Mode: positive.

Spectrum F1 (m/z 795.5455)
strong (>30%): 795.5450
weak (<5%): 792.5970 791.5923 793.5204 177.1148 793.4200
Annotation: Tentative composition C39H80NaO14+. This ion alone may not settle the call. Eluted at 383 s.

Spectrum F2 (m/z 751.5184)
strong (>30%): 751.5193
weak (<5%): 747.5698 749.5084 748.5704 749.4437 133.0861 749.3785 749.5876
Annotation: Tentative composition C37H76NaO13+. This ion alone may not settle the call. Eluted at 384 s.

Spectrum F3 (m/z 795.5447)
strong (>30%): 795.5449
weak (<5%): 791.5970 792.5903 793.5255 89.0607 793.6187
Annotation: Tentative composition C39H80NaO14+. This ion alone may not settle the call. Eluted at 386 s.

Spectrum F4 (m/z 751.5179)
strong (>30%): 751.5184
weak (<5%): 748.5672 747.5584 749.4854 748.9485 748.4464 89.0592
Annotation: Tentative composition C37H76NaO13+. This ion alone may not settle the call. Eluted at 387 s.

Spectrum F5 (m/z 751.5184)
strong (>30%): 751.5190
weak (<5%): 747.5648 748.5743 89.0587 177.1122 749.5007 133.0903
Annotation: Tentative composition C37H76NaO13+. This ion alone may not settle the call. Eluted at 388 s.

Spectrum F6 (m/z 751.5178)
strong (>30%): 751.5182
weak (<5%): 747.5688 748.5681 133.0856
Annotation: Tentative composition C37H76NaO13+. This ion alone may not settle the call. Eluted at 389 s.

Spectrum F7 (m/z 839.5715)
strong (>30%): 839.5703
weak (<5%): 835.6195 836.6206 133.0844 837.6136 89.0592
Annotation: Tentative composition C41H84NaO15+. This ion alone may not settle the call. Eluted at 392 s.

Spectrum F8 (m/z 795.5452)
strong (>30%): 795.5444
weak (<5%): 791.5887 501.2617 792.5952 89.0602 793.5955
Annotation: Tentative composition C39H80NaO14+. This ion alone may not settle the call. Eluted at 392 s.

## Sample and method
Sample origin: Homo sapiens
Instrument: maXis
Material: feces
Dataset: Danone fermentation study
